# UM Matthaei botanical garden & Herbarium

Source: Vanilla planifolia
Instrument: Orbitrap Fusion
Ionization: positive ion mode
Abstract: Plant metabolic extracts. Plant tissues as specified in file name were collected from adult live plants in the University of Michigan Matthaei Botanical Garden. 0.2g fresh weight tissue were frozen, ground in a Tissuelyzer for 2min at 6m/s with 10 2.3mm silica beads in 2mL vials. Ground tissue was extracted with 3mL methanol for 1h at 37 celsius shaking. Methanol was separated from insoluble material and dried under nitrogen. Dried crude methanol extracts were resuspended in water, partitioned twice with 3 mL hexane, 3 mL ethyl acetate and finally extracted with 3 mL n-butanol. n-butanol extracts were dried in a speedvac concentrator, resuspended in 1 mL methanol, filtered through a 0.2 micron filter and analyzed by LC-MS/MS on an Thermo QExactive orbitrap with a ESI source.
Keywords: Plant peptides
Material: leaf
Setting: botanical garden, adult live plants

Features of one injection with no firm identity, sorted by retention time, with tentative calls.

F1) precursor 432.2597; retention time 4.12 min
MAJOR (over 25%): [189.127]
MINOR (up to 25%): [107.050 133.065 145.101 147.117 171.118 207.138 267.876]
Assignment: C21H38NO8+; most likely C21H34O8 as [M+NH4]+. No structure assigned. A better scan would help confirm this. Estimated probability 0.72.
Peaks: 107.050: C7H7O+ | 145.101: C11H13+ | 147.117: C11H15+ | 189.127: C13H17O+ | 207.138: C13H19O2+

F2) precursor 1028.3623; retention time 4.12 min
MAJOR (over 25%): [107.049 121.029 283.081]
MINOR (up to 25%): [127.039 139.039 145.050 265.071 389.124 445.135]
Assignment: C46H62NO25+; most likely C46H58O25 as [M+NH4]+. No structure assigned. Likely class: Organooxygen compounds. Estimated probability 0.87.
Peaks: 107.049: C7H7O+ | 121.029: C7H5O2+ | 127.039: C6H7O3+ | 139.039: C7H7O3+ | 145.050: C6H9O4+ | 265.071: C13H13O6+ | 283.081: C13H15O7+ | 445.135: C19H25O12+

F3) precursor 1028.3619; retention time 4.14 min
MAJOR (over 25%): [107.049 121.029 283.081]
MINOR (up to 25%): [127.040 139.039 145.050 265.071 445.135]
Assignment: C46H62NO25+; most likely C46H58O25 as [M+NH4]+. No structure assigned. Likely class: Organooxygen compounds. Estimated probability 0.87.
Peaks: 107.049: C7H7O+ | 121.029: C7H5O2+ | 127.040: C6H7O3+ | 139.039: C7H7O3+ | 265.071: C13H13O6+ | 283.081: C13H15O7+ | 445.135: C19H25O12+

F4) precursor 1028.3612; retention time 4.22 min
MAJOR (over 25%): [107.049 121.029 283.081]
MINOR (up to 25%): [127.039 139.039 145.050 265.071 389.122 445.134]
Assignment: C46H62NO25+; most likely C46H58O25 as [M+NH4]+. No structure assigned. Likely class: Organooxygen compounds. Estimated probability 0.87.
Peaks: 107.049: C7H7O+ | 121.029: C7H5O2+ | 127.039: C6H7O3+ | 139.039: C7H7O3+ | 265.071: C13H13O6+ | 283.081: C13H15O7+ | 389.122: C20H21O8+ | 445.134: C19H25O12+

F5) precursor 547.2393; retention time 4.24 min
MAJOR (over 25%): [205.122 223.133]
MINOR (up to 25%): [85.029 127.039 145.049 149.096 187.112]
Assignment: Ion formula probably C25H39O13+. A better scan would help confirm this. Estimated probability 0.83.
Peaks: 85.029: C4H5O2+ | 145.049: C6H9O4+ | 149.096: C10H13O+ | 187.112: C13H15O+ | 205.122: C13H17O2+ | 223.133: C13H19O3+

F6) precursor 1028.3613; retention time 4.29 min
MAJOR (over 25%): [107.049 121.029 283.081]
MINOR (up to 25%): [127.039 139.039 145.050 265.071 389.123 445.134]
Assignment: C46H62NO25+; most likely C46H58O25 as [M+NH4]+. No structure assigned. Likely class: Organooxygen compounds. Estimated probability 0.87.
Peaks: 107.049: C7H7O+ | 121.029: C7H5O2+ | 127.039: C6H7O3+ | 139.039: C7H7O3+ | 145.050: C6H9O4+ | 265.071: C13H13O6+ | 283.081: C13H15O7+ | 445.134: C19H25O12+

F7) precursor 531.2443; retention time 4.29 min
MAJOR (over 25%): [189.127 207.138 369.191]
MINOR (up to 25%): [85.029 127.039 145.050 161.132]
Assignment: C25H39O12+; most likely C25H38O12 as [M+H]+. No structure assigned. Estimated probability 0.75.
Peaks: 85.029: C4H5O2+ | 127.039: C6H7O3+ | 145.050: C6H9O4+ | 189.127: C13H17O+ | 207.138: C13H19O2+ | 369.191: C19H29O7+

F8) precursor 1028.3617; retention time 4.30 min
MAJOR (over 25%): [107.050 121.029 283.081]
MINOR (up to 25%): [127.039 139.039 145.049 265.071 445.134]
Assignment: C46H62NO25+; most likely C46H58O25 as [M+NH4]+. No structure assigned. Likely class: Organooxygen compounds. Estimated probability 0.87.
Peaks: 107.050: C7H7O+ | 121.029: C7H5O2+ | 127.039: C6H7O3+ | 139.039: C7H7O3+ | 265.071: C13H13O6+ | 283.081: C13H15O7+ | 445.134: C19H25O12+

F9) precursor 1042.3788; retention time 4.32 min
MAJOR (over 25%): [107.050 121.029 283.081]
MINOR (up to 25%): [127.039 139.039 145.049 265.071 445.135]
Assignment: C40H68NO30+; most likely C20H32O15 as [2M+NH4]+. No structure assigned. Another ion of the same compound would help confirm this. Estimated probability 0.75.
Peaks: 107.050: C7H7O+ | 121.029: C7H5O2+ | 127.039: C6H7O3+ | 139.039: C7H7O3+ | 145.049: C6H9O4+ | 265.071: C13H13O6+ | 283.081: C13H15O7+ | 445.135: C19H25O12+

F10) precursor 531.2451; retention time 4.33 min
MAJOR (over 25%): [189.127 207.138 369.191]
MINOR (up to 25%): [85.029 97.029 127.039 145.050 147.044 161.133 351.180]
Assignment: C25H39O12+; most likely C25H38O12 as [M+H]+. No structure assigned. Estimated probability 0.73.
Peaks: 85.029: C4H5O2+ | 97.029: C5H5O2+ | 127.039: C6H7O3+ | 145.050: C6H9O4+ | 161.133: C12H17+ | 189.127: C13H17O+ | 207.138: C13H19O2+ | 351.180: C19H27O6+ | 369.191: C19H29O7+

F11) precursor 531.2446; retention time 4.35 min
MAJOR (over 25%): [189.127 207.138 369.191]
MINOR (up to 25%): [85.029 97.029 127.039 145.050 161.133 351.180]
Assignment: C25H39O12+; most likely C25H38O12 as [M+H]+. No structure assigned. Estimated probability 0.73.
Peaks: 85.029: C4H5O2+ | 97.029: C5H5O2+ | 127.039: C6H7O3+ | 145.050: C6H9O4+ | 161.133: C12H17+ | 189.127: C13H17O+ | 207.138: C13H19O2+ | 351.180: C19H27O6+ | 369.191: C19H29O7+

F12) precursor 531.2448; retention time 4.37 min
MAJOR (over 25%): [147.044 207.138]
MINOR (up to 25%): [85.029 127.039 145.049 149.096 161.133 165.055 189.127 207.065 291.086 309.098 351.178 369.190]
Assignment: C25H39O12+; most likely C25H38O12 as [M+H]+. No structure assigned. A better scan would help confirm this. Estimated probability 0.74.
Peaks: 85.029: C4H5O2+ | 127.039: C6H7O3+ | 145.049: C6H9O4+ | 147.044: C9H7O2+ | 161.133: C12H17+ | 165.055: C9H9O3+ | 189.127: C13H17O+ | 207.065: C11H11O4+ | 207.138: C13H19O2+ | 291.086: C15H15O6+ | 309.098: C15H17O7+ | 369.190: C19H29O7+

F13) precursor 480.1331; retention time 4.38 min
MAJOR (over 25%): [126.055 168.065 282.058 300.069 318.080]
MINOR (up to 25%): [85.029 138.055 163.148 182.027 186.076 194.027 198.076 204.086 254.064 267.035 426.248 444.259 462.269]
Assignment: Ion formula probably C22H26NO9S+. Estimated probability 0.55.
Peaks: 85.029: C4H5O2+ | 126.055: C6H8NO2+ | 138.055: C7H8NO2+ | 163.148: C12H19+ | 168.065: C8H10NO3+ | 182.027: C8H8NO2S+ | 186.076: C8H12NO4+ | 194.027: C9H8NO2S+ | 198.076: C9H12NO4+ | 204.086: C8H14NO5+ | 254.064: C15H12NOS+ | 267.035: C15H9NO2S+• | 282.058: C16H12NO2S+ | 300.069: C16H14NO3S+ | 318.080: C16H16NO4S+

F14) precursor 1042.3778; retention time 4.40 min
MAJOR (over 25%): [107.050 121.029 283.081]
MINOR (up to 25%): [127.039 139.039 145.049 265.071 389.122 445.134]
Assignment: Small ions: 139.039 C7H7O3+, 107.050 C7H7O+. Formula: undetermined. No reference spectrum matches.

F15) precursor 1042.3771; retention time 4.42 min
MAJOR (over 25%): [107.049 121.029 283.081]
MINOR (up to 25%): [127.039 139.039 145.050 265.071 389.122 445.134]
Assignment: Small ions: 127.039 C6H7O3+, 107.049 C7H7O+. Formula: undetermined. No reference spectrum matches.

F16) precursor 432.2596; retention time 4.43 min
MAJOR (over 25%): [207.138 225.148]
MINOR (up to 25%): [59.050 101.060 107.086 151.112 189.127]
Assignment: Ion formula probably C21H38NO8+. Estimated probability 0.85.
Peaks: 101.060: C5H9O2+ | 107.086: C8H11+ | 151.112: C10H15O+ | 189.127: C13H17O+ | 207.138: C13H19O2+ | 225.148: C13H21O3+

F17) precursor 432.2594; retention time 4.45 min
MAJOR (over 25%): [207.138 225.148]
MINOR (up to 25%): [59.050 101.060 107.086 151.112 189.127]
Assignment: Ion formula probably C21H38NO8+. Estimated probability 0.85.
Peaks: 101.060: C5H9O2+ | 107.086: C8H11+ | 151.112: C10H15O+ | 189.127: C13H17O+ | 207.138: C13H19O2+ | 225.148: C13H21O3+

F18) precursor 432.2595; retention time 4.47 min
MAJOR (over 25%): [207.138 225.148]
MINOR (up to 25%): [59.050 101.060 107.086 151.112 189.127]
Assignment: Ion formula probably C21H38NO8+. Estimated probability 0.85.
Peaks: 101.060: C5H9O2+ | 107.086: C8H11+ | 151.112: C10H15O+ | 189.127: C13H17O+ | 207.138: C13H19O2+ | 225.148: C13H21O3+

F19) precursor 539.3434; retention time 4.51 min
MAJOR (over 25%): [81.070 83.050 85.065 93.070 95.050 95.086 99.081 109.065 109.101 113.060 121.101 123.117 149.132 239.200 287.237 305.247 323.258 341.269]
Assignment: Ion formula probably C26H51O11+. Another ion of the same compound would help confirm this. Estimated probability 0.68.
Peaks: 81.070: C6H9+ | 83.050: C5H7O+ | 85.065: C5H9O+ | 93.070: C7H9+ | 95.050: C6H7O+ | 95.086: C7H11+ | 99.081: C6H11O+ | 109.065: C7H9O+ | 109.101: C8H13+ | 113.060: C6H9O2+ | 121.101: C9H13+ | 123.117: C9H15+ | 149.132: C11H17+ | 239.200: C15H27O2+ | 287.237: C20H31O+ | 341.269: C20H37O4+

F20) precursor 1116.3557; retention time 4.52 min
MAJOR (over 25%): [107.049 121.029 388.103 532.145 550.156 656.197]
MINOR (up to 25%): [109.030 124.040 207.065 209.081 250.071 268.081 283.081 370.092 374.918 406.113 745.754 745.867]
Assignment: Small ions: 124.040 C6H6NO2+, 107.049 C7H7O+. Formula: undetermined. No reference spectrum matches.

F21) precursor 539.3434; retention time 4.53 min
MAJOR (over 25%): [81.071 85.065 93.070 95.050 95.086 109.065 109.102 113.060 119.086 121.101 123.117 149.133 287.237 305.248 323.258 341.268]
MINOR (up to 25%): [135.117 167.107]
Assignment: Ion formula probably C26H51O11+. Another ion of the same compound would help confirm this. Estimated probability 0.66.
Peaks: 81.071: C6H9+ | 85.065: C5H9O+ | 93.070: C7H9+ | 95.050: C6H7O+ | 95.086: C7H11+ | 109.065: C7H9O+ | 109.102: C8H13+ | 113.060: C6H9O2+ | 119.086: C9H11+ | 121.101: C9H13+ | 123.117: C9H15+ | 135.117: C10H15+ | 149.133: C11H17+ | 167.107: C10H15O2+ | 287.237: C20H31O+ | 341.268: C20H37O4+

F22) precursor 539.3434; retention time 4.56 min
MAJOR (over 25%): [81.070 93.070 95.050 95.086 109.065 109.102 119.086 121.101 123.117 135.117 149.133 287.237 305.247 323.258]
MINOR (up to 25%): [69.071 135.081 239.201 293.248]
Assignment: Ion formula probably C26H51O11+. Another ion of the same compound would help confirm this. Estimated probability 0.69.
Peaks: 69.071: C5H9+ | 81.070: C6H9+ | 93.070: C7H9+ | 95.050: C6H7O+ | 95.086: C7H11+ | 109.065: C7H9O+ | 109.102: C8H13+ | 119.086: C9H11+ | 121.101: C9H13+ | 123.117: C9H15+ | 135.081: C9H11O+ | 135.117: C10H15+ | 149.133: C11H17+ | 239.201: C15H27O2+ | 287.237: C20H31O+ | 293.248: C19H33O2+

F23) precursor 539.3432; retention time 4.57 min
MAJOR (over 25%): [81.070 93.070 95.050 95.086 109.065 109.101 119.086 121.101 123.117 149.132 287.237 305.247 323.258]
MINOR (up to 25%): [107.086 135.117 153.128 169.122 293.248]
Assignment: Ion formula probably C26H51O11+. Another ion of the same compound would help confirm this. Estimated probability 0.72.
Peaks: 81.070: C6H9+ | 93.070: C7H9+ | 95.050: C6H7O+ | 95.086: C7H11+ | 107.086: C8H11+ | 109.065: C7H9O+ | 109.101: C8H13+ | 119.086: C9H11+ | 121.101: C9H13+ | 123.117: C9H15+ | 135.117: C10H15+ | 149.132: C11H17+ | 153.128: C10H17O+ | 169.122: C10H17O2+ | 287.237: C20H31O+ | 293.248: C19H33O2+

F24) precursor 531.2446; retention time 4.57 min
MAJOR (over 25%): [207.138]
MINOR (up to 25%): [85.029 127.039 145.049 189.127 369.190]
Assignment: C25H39O12+; most likely C25H38O12 as [M+H]+. No structure assigned. Estimated probability 0.75.
Peaks: 85.029: C4H5O2+ | 127.039: C6H7O3+ | 145.049: C6H9O4+ | 189.127: C13H17O+ | 207.138: C13H19O2+ | 369.190: C19H29O7+

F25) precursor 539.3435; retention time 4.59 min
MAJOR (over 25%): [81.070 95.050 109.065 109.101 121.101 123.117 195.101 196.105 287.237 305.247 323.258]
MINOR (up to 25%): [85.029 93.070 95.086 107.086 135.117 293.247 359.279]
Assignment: Ion formula probably C26H51O11+. Another ion of the same compound would help confirm this. Estimated probability 0.63.
Peaks: 81.070: C6H9+ | 85.029: C4H5O2+ | 93.070: C7H9+ | 95.050: C6H7O+ | 95.086: C7H11+ | 107.086: C8H11+ | 109.065: C7H9O+ | 109.101: C8H13+ | 121.101: C9H13+ | 123.117: C9H15+ | 135.117: C10H15+ | 195.101: C11H15O3+ | 287.237: C20H31O+ | 293.247: C19H33O2+ | 359.279: C20H39O5+
